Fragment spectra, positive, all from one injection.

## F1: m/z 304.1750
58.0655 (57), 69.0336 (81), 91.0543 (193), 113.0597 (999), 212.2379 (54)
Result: Likely C=C(C)C(=O)OCCOCCOCCOC(=O)C(=C)C (C14H22O6, [M+NH4]+). Class: Carboxylic acids and derivatives. Estimated probability 0.75. Elutes at 4.1 min.
Peak assignments: 113.0597 C6H9O2+; 91.0543 C7H7+; 69.0336 C4H5O+
Candidates for C14H22O6 [M+NH4]+, with the chance of each: C=C(C)C(=O)OCCOCCOCCOC(=O)C(=C)C: 75%; not listed: 25%

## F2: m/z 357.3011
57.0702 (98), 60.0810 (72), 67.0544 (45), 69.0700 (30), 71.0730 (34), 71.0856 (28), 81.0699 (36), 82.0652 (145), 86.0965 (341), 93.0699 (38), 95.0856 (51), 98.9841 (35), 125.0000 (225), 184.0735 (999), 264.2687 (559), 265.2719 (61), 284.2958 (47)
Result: Small ions: 95.0856 C7H11+, 86.0965 C5H12N+, 82.0652 C5H8N+, 60.0810 C3H10N+, 57.0702 C4H9+. No formula scored well. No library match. Elutes at 5.5 min.

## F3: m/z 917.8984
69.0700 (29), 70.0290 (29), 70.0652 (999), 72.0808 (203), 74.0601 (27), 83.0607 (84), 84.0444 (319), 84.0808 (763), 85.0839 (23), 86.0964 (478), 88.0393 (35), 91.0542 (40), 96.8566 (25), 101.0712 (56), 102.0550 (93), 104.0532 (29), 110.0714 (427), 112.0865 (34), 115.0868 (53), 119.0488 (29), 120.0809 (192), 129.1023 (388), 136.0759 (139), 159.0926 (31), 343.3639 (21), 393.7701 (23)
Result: Small ions: 136.0759 C8H10NO+, 129.1023 C6H13N2O+, 120.0809 C8H10N+, 115.0868 C5H11N2O+, 110.0714 C5H8N3+, 102.0550 C4H8NO2+, 101.0712 C4H9N2O+, 86.0964 C5H12N+, 84.0808 C5H10N+, 84.0444 C4H6NO+, 83.0607 C4H7N2+, 72.0808 C4H10N+, 70.0652 C4H8N+. Possible markers: 120.0809 (phenylalanine immonium), 110.0714 (histidine immonium), 86.0964 (leucine or isoleucine immonium). No formula scored well. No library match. Elutes at 6.2 min.

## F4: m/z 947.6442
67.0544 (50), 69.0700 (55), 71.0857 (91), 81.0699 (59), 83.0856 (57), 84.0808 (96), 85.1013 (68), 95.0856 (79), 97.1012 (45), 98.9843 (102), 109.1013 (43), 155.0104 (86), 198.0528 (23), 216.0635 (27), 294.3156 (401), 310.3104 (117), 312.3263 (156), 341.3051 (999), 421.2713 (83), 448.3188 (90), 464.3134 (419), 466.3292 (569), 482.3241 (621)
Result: Small ions: 95.0856 C7H11+, 85.1013 C6H13+, 84.0808 C5H10N+, 83.0856 C6H11+, 81.0699 C6H9+, 71.0857 C5H11+, 69.0700 C5H9+, 67.0544 C5H7+. No formula scored well. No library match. Elutes at 3.1 min.

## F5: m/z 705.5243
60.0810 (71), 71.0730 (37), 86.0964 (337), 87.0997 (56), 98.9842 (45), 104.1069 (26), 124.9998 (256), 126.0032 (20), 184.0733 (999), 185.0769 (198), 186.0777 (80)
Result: Small ions: 86.0964 C5H12N+, 60.0810 C3H10N+. No formula scored well. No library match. Elutes at 3.8 min.

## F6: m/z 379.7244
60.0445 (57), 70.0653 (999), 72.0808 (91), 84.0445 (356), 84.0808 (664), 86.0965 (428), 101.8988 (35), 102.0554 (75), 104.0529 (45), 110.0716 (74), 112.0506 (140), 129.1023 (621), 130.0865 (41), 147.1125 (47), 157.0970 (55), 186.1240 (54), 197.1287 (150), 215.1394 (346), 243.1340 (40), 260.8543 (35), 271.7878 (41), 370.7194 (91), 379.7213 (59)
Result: Small ions: 157.0970 C7H13N2O2+, 129.1023 C6H13N2O+, 112.0506 C4H6N3O+, 110.0716 C5H8N3+, 102.0554 C4H8NO2+, 86.0965 C5H12N+, 84.0808 C5H10N+, 84.0445 C4H6NO+, 72.0808 C4H10N+, 70.0653 C4H8N+, 60.0445 C2H6NO+. Possible markers: 86.0965 (leucine or isoleucine immonium), 84.0808 (lysine or pipecolate immonium), 84.0445 (glutamate or glutamine fragment). No formula scored well. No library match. Elutes at 0.7 min.

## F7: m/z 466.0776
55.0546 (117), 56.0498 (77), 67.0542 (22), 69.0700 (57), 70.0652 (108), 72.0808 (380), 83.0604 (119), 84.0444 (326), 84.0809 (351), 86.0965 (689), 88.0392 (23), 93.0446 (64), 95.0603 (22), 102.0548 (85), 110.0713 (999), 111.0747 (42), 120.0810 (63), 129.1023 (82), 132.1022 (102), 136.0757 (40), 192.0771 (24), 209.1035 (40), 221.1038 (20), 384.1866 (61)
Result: Small ions: 132.1022 C6H14NO2+, 129.1023 C6H13N2O+, 120.0810 C8H10N+, 110.0713 C5H8N3+, 102.0548 C4H8NO2+, 93.0446 C5H5N2+, 86.0965 C5H12N+, 84.0809 C5H10N+, 84.0444 C4H6NO+, 83.0604 C4H7N2+, 72.0808 C4H10N+, 70.0652 C4H8N+, 69.0700 C5H9+, 56.0498 C3H6N+, 55.0546 C4H7+. Possible markers: 110.0713 (histidine immonium), 86.0965 (leucine or isoleucine immonium), 84.0809 (lysine or pipecolate immonium). No formula scored well. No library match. Elutes at 5.9 min.

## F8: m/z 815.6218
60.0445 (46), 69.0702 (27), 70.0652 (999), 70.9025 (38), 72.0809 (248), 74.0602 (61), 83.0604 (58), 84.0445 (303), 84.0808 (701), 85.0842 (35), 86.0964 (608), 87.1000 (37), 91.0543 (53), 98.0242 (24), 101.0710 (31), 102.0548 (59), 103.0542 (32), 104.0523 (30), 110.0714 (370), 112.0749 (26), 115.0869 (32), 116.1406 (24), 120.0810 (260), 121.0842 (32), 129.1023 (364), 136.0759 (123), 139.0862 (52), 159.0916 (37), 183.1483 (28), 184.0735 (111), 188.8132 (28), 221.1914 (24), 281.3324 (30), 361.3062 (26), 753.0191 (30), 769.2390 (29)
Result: Small ions: 139.0862 C7H11N2O+, 136.0759 C8H10NO+, 129.1023 C6H13N2O+, 120.0810 C8H10N+, 110.0714 C5H8N3+, 102.0548 C4H8NO2+, 91.0543 C7H7+, 86.0964 C5H12N+, 84.0808 C5H10N+, 84.0445 C4H6NO+, 83.0604 C4H7N2+, 74.0602 C3H8NO+, 72.0809 C4H10N+, 70.0652 C4H8N+. Possible markers: 120.0810 (phenylalanine immonium), 110.0714 (histidine immonium), 84.0808 (lysine or pipecolate immonium). No formula scored well. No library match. Elutes at 6.1 min.

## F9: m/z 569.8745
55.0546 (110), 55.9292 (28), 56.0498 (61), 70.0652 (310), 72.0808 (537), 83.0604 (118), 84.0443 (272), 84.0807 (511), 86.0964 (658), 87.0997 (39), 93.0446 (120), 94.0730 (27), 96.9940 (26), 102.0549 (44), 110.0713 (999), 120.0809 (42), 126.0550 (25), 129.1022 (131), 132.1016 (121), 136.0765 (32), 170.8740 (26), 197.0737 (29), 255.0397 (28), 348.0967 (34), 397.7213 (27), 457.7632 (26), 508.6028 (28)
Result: Small ions: 132.1016 C6H14NO2+, 129.1022 C6H13N2O+, 110.0713 C5H8N3+, 93.0446 C5H5N2+, 86.0964 C5H12N+, 84.0807 C5H10N+, 84.0443 C4H6NO+, 83.0604 C4H7N2+, 72.0808 C4H10N+, 70.0652 C4H8N+, 56.0498 C3H6N+, 55.0546 C4H7+. Possible markers: 110.0713 (histidine immonium), 86.0964 (leucine or isoleucine immonium), 84.0807 (lysine or pipecolate immonium). No formula scored well. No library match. Elutes at 6.0 min.

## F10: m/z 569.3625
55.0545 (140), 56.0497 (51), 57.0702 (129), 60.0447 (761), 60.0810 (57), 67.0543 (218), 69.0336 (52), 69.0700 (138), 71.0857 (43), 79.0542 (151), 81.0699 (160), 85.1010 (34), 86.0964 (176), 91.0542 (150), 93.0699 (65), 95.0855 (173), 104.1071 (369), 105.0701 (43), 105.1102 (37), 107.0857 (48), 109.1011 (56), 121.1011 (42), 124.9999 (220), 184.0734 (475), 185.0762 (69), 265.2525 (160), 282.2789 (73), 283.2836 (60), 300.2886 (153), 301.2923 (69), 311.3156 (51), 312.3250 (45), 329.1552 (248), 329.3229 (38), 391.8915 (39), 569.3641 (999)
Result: Small ions: 121.1011 C9H13+, 109.1011 C8H13+, 107.0857 C8H11+, 105.0701 C8H9+, 104.1071 C5H14NO+, 95.0855 C7H11+, 93.0699 C7H9+, 91.0542 C7H7+, 86.0964 C5H12N+, 81.0699 C6H9+, 79.0542 C6H7+, 71.0857 C5H11+, 69.0700 C5H9+, 69.0336 C4H5O+, 67.0543 C5H7+, 60.0810 C3H10N+, 60.0447 C2H6NO+, 57.0702 C4H9+, 56.0497 C3H6N+, 55.0545 C4H7+. Possible markers: 104.1071 (choline), 91.0542 (benzyl or tropylium). No formula scored well. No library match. Elutes at 3.7 min.

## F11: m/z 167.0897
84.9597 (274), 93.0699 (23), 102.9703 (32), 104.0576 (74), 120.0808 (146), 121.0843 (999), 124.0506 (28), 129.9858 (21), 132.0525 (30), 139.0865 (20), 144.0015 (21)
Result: Ion formula probably C9H12NO2+. The selected precursor is its M+1 isotope peak. Elutes at 0.8 min.

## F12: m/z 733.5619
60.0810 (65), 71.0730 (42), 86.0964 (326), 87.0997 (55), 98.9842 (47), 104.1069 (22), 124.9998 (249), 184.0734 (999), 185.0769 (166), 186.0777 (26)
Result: Small ions: 86.0964 C5H12N+, 60.0810 C3H10N+. No formula scored well. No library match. Elutes at 4.4 min.

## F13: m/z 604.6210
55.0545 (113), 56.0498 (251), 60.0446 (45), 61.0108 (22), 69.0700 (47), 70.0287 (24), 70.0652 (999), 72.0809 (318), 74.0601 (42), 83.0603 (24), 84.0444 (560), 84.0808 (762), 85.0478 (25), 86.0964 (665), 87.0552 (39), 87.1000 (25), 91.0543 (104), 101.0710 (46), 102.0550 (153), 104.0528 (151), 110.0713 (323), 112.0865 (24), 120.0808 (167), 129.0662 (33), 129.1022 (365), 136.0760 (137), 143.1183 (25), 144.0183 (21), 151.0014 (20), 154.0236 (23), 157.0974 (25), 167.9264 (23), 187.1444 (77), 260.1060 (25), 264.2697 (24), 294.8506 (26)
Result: Small ions: 136.0760 C8H10NO+, 129.1022 C6H13N2O+, 120.0808 C8H10N+, 110.0713 C5H8N3+, 102.0550 C4H8NO2+, 91.0543 C7H7+, 86.0964 C5H12N+, 84.0808 C5H10N+, 84.0444 C4H6NO+, 72.0809 C4H10N+, 70.0652 C4H8N+, 56.0498 C3H6N+, 55.0545 C4H7+. Possible markers: 120.0808 (phenylalanine immonium), 110.0713 (histidine immonium), 86.0964 (leucine or isoleucine immonium). No formula scored well. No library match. Elutes at 6.0 min.

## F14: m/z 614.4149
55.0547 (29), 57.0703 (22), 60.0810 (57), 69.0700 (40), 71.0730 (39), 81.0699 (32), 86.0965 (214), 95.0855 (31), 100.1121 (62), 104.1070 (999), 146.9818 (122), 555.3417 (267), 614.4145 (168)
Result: A weak lead: LPC 23:1, C31H62NO7P, [M+Na]+. Estimated probability 0.52. Elutes at 3.3 min.
Peak assignments: 614.4145 C31H62NNaO7P+ precursor; 555.3417 C28H53NaO7P+; 146.9818 C2H5NaO4P+; 104.1070 C5H14NO+; 100.1121 C6H14N+; 86.0965 C5H12N+; 60.0810 C3H10N+

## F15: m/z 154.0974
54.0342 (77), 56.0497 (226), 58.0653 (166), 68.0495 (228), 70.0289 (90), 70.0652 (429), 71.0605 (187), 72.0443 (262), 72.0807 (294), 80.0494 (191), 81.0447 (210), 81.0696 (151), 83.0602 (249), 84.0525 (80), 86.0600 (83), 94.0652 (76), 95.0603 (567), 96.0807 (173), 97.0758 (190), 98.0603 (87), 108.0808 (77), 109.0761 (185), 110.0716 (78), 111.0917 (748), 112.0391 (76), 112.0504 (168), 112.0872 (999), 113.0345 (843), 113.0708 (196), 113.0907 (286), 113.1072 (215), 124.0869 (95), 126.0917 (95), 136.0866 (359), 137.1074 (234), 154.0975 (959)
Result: C7H12N3O+; most likely C7H11N3O as [M+H]+. No structure assigned. Estimated probability 0.86. Elutes at 4.2 min.
Peak assignments: 154.0975 C7H12N3O+ precursor; 136.0866 C7H10N3+; 124.0869 C6H10N3+; 113.0708 C5H9N2O+; 112.0872 C5H10N3+; 112.0504 C4H6N3O+; 111.0917 C6H11N2+; 110.0716 C5H8N3+; 109.0761 C6H9N2+; 98.0603 C5H8NO+; 97.0758 C5H9N2+; 96.0807 C6H10N+; 95.0603 C5H7N2+; 94.0652 C6H8N+; 86.0600 C4H8NO+; 83.0602 C4H7N2+; 81.0696 C6H9+; 81.0447 C4H5N2+; 80.0494 C5H6N+; 72.0807 C4H10N+; 72.0443 C3H6NO+; 71.0605 C3H7N2+; 70.0652 C4H8N+; 70.0289 C3H4NO+; 68.0495 C4H6N+; 58.0653 C3H8N+; 56.0497 C3H6N+; 54.0342 C3H4N+
Candidates for C7H11N3O [M+H]+, with the chance of each: N-Acetylhistamine, CC(=O)NCCc1c[nH]cn1: 37%; not listed: 63%

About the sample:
Species: Mus musculus
Instrument: Q Exactive
Study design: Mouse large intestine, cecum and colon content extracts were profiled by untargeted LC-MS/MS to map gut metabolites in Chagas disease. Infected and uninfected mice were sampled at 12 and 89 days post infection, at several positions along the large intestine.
Time: 89 days post infection
Method: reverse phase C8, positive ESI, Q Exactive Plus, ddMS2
Setting: 5 cm from anus
Health: Chagas disease
Material: large intestine tissue
Treatment: Trypanosoma cruzi infection
Dataset: Mice GIMap Large-Intestine Positive
